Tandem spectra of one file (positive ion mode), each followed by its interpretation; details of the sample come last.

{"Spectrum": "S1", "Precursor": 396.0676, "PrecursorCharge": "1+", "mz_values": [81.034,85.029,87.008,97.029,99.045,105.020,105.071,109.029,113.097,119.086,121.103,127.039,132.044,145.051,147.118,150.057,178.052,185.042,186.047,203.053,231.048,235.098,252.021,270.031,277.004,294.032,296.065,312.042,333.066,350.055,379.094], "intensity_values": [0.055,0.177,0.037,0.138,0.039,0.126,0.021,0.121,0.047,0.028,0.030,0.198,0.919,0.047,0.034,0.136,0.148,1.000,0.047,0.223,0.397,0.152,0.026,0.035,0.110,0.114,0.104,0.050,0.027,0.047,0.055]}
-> Low-mass fragments fit 97.029 C5H5O2+, 85.029 C4H5O2+, 81.034 C5H5O+. Elutes at 1.9 min.

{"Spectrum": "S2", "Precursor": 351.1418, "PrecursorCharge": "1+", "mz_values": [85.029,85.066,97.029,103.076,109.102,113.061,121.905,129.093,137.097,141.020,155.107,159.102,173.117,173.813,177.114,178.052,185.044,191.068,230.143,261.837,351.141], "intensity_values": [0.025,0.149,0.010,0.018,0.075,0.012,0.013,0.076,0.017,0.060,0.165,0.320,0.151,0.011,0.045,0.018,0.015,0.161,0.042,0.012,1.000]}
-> Tentative composition C16H24NaO7+. Elutes at 1.9 min.
Peak formulas, by exact mass: 85.029 C4H5O2+; 85.066 C5H9O+; 103.076 C5H11O2+; 137.097 C9H13O+; 155.107 C9H15O2+; 159.102 C8H15O3+; 173.117 C9H17O3+; 185.044 C8H9O5+; 191.068 C9H12NaO3+; 351.141 precursor

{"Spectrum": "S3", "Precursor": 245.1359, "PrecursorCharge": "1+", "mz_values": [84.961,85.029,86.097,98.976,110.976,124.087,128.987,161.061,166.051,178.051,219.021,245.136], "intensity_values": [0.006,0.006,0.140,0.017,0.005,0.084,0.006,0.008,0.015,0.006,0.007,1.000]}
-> Low-mass fragments fit 86.097 C5H12N+. Possible markers: 86.097 (leucine or isoleucine immonium). Elutes at 2.0 min.

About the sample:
Organism or sample type: Zea mays
Mass spectrometer: Q-Exactive
Preparation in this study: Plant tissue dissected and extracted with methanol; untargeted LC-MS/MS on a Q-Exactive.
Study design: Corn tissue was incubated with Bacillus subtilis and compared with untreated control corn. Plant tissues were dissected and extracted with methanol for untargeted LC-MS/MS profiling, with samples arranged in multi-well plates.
Run details: treatment: untreated control; material: corn plant tissue; extract: methanol
Project: Corn-Bacillus Interaction V
